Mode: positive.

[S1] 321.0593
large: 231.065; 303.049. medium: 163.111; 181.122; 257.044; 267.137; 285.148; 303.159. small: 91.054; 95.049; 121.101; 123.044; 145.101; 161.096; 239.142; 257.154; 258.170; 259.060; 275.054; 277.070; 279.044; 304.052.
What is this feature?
[M+H]+ of C15H12O8; a weak lead is alternarian acid, COc1cc(O)c(C(=O)O)c(-c2c(C)cc(C(=O)O)oc2=O)c1 or something close to it. Eluted at 3.7 min.
Peak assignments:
303.049 = C15H11O7+ loss of H2O
277.070 = C14H13O6+ loss of CO2
275.054 = C14H11O6+ loss of CH2O2
259.060 = C14H11O5+ loss of CH2O3
257.044 = C14H9O5+ loss of CH2O2 + H2O
231.065 = C13H11O4+ loss of C2H2O4
123.044 = C7H7O2+
95.049 = C6H7O+
91.054 = C7H7+

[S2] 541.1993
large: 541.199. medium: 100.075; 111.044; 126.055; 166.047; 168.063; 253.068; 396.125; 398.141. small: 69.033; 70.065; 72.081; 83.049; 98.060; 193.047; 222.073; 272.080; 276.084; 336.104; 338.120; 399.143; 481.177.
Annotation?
Neutral losses: C2H4O2 to 481.177, C8H13NO5 to 338.120. Fragments with one fitting formula: 126.055 C6H8NO2+, 111.044 C6H7O2+, 100.075 C5H10NO+, 98.060 C5H8NO+, 83.049 C5H7O+, 72.081 C4H10N+, 70.065 C4H8N+, 69.033 C4H5O+. Possible markers: 70.065 (proline immonium). No formula scored well. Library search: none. Eluted at 3.7 min.

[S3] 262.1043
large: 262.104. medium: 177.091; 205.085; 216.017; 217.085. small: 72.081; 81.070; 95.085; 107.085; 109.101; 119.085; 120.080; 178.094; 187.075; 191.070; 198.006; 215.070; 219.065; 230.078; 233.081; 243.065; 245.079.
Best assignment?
Likely formula C12H17NO4 ([M+Na]+, ion C12H17NNaO4+). A better scan would help confirm this. Eluted at 3.7 min.
Chance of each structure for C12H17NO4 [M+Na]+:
Dihydroisoflavipucine, Cc1cc2c(c(=O)[nH]1)OC(C(O)CC(C)C)O2 14%
none of these 86%
Peak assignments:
262.104 = precursor
230.078 = C11H13NNaO3+ loss of CH4O
205.085 = C12H13O3+ loss of H4NNaO
191.070 = C11H11O3+ loss of CH6NNaO
187.075 = C12H11O2+ loss of H6NNaO2
177.091 = C11H13O2+ loss of CH4NNaO2
120.080 = C8H10N+
119.085 = C9H11+
109.101 = C8H13+
107.085 = C8H11+
95.085 = C7H11+
81.070 = C6H9+
72.081 = C4H10N+

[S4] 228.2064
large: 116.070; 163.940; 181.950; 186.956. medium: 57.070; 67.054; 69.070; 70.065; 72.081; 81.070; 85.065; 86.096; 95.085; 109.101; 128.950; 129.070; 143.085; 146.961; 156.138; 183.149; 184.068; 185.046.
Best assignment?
The ion is C12H26N3O+. A better scan would help confirm this. Eluted at 3.7 min.

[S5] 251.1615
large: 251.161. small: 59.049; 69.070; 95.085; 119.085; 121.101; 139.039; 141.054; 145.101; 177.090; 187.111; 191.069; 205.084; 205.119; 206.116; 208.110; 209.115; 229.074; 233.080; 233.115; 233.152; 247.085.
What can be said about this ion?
Neutral losses: H2O to 233.152, C3H6 to 209.115, C2H6O to 205.119. Fragments with one fitting formula: 95.085 C7H11+, 69.070 C5H9+, 59.049 C3H7O+. No formula scored well. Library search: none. Eluted at 3.8 min.

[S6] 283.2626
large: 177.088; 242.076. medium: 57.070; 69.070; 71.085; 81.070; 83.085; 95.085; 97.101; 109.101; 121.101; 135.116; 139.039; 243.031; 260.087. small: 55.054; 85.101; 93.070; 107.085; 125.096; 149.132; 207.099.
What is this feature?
The ion is C18H35O2+. Likely class: Fatty Acyls. Eluted at 3.8 min.
Peak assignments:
149.132 = C11H17+
135.116 = C10H15+
125.096 = C8H13O+
109.101 = C8H13+
107.085 = C8H11+
97.101 = C7H13+
95.085 = C7H11+
93.070 = C7H9+
85.101 = C6H13+
83.085 = C6H11+
81.070 = C6H9+
71.085 = C5H11+
69.070 = C5H9+
57.070 = C4H9+
55.054 = C4H7+

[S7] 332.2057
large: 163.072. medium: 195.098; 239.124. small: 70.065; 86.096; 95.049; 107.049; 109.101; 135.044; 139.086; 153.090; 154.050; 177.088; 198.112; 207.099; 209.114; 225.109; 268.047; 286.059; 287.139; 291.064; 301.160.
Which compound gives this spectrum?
Ion formula probably C16H30NO6+. Another ion of the same compound would help confirm this. Much of the strong signal is not assigned to this ion. Eluted at 3.8 min.

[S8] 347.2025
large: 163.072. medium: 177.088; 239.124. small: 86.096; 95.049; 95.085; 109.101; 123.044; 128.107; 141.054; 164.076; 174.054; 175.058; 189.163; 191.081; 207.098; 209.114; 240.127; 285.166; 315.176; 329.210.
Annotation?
[M+H]+ of C13H26N6O5; best candidate, uncertain: COCNc1nc(N(COC)COC)nc(N(COC)COC)n1. Likely class: Triazines. Eluted at 3.8 min.
Chance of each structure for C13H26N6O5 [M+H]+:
COCNc1nc(N(COC)COC)nc(N(COC)COC)n1 69%
none of these 31%
Peak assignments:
177.088 = C7H9N6+
174.054 = C10H8NO2+
163.072 = C6H7N6+

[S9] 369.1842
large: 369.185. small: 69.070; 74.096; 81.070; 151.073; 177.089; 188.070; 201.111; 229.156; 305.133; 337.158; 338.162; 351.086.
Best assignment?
[M+Na]+ of C13H26N6O5; best candidate, uncertain: COCNc1nc(N(COC)COC)nc(N(COC)COC)n1. Another ion of the same compound would help confirm this. Eluted at 3.8 min.
Peak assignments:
369.185 = precursor
337.158 = C12H22N6NaO4+ loss of CH4O
74.096 = C4H12N+
69.070 = C5H9+

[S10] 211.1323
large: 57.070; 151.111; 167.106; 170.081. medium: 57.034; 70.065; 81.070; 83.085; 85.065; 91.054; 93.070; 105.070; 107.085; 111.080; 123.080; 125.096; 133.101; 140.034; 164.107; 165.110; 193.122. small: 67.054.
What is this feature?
Neutral losses: H2O to 193.122, C2H4O2 to 151.111. Fragments with one fitting formula: 164.107 C10H14NO+, 151.111 C10H15O+, 133.101 C10H13+, 125.096 C8H13O+, 123.080 C8H11O+, 111.080 C7H11O+, 107.085 C8H11+, 105.070 C8H9+, 93.070 C7H9+, 91.054 C7H7+, 85.065 C5H9O+, 83.085 C6H11+, 81.070 C6H9+, 67.054 C5H7+, 57.070 C4H9+, 57.034 C3H5O+. Possible markers: 91.054 (benzyl or tropylium). No formula scored well. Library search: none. Eluted at 3.8 min.

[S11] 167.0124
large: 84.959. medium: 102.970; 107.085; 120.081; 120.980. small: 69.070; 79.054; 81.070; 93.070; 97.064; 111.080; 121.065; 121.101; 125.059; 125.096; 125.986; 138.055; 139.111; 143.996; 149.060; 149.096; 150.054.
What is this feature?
Probably not a sample metabolite as such: calcium adduct ion, CaC5H7N2O2+. Eluted at 3.8 min.

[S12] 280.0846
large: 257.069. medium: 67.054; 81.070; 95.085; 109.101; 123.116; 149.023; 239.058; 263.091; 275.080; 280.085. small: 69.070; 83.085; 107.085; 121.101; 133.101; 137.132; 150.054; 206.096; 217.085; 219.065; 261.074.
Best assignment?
Fragments with one fitting formula: 133.101 C10H13+, 123.116 C9H15+, 109.101 C8H13+, 107.085 C8H11+, 95.085 C7H11+, 83.085 C6H11+, 81.070 C6H9+, 69.070 C5H9+, 67.054 C5H7+. No formula scored well. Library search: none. Eluted at 3.8 min.

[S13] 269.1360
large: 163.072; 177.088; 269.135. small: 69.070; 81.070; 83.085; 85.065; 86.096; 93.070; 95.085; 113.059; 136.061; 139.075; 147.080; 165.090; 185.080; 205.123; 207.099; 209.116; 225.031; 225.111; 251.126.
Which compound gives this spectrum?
Ion formula probably C12H22NaO5+. Another ion of the same compound would help confirm this. Eluted at 3.8 min.
Peak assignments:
269.135 = precursor
209.116 = C12H17O3+ loss of H5NaO2
207.099 = C10H16NaO3+ loss of C2H6O2
185.080 = C9H13O4+ loss of C3H9NaO
177.088 = C9H14NaO2+ loss of C3H8O3
165.090 = C10H13O2+
163.072 = C8H12NaO2+
147.080 = C10H11O+
139.075 = C8H11O2+
113.059 = C6H9O2+
95.085 = C7H11+
93.070 = C7H9+
85.065 = C5H9O+
83.085 = C6H11+
81.070 = C6H9+
69.070 = C5H9+

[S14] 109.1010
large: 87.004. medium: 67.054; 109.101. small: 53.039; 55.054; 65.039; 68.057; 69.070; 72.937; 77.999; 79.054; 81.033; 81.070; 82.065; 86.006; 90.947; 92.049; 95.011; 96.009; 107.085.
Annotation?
The ion is C8H13+. Possibly formed in the source. Much of the strong signal is not assigned to this ion. Eluted at 3.8 min.

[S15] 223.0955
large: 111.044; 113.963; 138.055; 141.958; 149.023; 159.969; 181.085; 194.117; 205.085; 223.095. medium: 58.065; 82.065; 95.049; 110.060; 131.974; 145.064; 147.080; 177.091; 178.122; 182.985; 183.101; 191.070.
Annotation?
The ion is C12H15O4+. A better scan would help confirm this. Eluted at 3.8 min.
Peak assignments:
223.095 = precursor
205.085 = C12H13O3+ loss of H2O
191.070 = C11H11O3+ loss of CH4O
181.085 = C10H13O3+ loss of C2H2O
177.091 = C11H13O2+ loss of CH2O2
149.023 = C8H5O3+ loss of C4H10O
147.080 = C10H11O+ loss of C2H4O3
145.064 = C10H9O+ loss of C2H6O3
111.044 = C6H7O2+
95.049 = C6H7O+

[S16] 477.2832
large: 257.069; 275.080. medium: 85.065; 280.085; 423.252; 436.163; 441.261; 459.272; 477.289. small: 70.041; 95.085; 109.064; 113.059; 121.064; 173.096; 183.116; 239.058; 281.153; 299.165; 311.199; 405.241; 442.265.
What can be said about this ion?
The ion is C27H41O7+. Much of the strong signal is not assigned to this ion. Eluted at 3.8 min.

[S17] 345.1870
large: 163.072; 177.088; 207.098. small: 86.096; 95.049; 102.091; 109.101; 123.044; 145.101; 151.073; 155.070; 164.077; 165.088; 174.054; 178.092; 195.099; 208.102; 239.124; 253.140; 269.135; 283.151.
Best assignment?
Ion formula probably C15H30NaO7+. Another ion of the same compound would help confirm this. Eluted at 3.9 min.
Peak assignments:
239.124 = C11H20NaO4+

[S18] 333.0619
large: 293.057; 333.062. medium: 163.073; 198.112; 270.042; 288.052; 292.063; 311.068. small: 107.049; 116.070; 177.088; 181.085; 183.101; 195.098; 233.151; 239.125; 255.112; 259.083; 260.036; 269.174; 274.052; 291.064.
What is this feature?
Fragments with one fitting formula: 116.070 C5H10NO2+, 107.049 C7H7O+. No formula scored well. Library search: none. Eluted at 3.9 min.

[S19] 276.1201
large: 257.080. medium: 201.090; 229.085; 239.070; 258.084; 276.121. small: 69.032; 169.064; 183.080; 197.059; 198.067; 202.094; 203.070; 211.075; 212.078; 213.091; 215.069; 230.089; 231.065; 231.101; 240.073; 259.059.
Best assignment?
Ion formula probably C13H19NNaO4+. Another ion of the same compound would help confirm this. Much of the strong signal is not assigned to this ion. Eluted at 3.9 min.

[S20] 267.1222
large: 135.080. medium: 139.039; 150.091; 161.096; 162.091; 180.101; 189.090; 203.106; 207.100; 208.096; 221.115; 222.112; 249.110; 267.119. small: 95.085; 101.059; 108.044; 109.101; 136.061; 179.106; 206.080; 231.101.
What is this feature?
Likely formula C14H18O5 ([M+H]+, ion C14H19O5+). Eluted at 3.9 min.
Peak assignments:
267.119 = precursor
231.101 = C14H15O3+ loss of 2 H2O
207.100 = C12H15O3+ loss of C2H4O2
203.106 = C13H15O2+ loss of CH2O2 + H2O
189.090 = C12H13O2+ loss of C2H6O3
179.106 = C11H15O2+ loss of C3H4O3
161.096 = C11H13O+
139.039 = C7H7O3+
135.080 = C9H11O+
109.101 = C8H13+
101.059 = C5H9O2+
95.085 = C7H11+

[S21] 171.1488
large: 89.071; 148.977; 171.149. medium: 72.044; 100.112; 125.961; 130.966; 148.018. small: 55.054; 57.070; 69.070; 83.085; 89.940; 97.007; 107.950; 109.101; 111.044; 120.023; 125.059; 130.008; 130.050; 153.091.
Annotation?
Likely formula C9H18N2O ([M+H]+, ion C9H19N2O+). Eluted at 3.9 min.

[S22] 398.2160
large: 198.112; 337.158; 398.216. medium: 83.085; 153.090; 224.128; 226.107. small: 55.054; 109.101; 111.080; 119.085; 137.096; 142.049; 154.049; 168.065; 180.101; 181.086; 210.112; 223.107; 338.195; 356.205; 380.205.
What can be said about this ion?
Likely formula C20H31NO7 ([M+H]+, ion C20H32NO7+). Eluted at 3.9 min.
Peak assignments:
398.216 = precursor
380.205 = C20H30NO6+ loss of H2O
356.205 = C18H30NO6+ loss of C2H2O
338.195 = C18H28NO5+ loss of C2H4O2
226.107 = C11H16NO4+
224.128 = C12H18NO3+
210.112 = C11H16NO3+
198.112 = C10H16NO3+
181.086 = C10H13O3+
180.101 = C10H14NO2+
168.065 = C8H10NO3+
154.049 = C7H8NO3+
153.090 = C9H13O2+
142.049 = C6H8NO3+
137.096 = C9H13O+
119.085 = C9H11+
111.080 = C7H11O+
109.101 = C8H13+
83.085 = C6H11+
55.054 = C4H7+

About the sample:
Organism or sample type: Alternaria
Mass spectrometer: Q Exactive
This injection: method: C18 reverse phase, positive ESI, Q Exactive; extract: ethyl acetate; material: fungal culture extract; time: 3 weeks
Data set: Chemical and Genetic Fungal Diversity
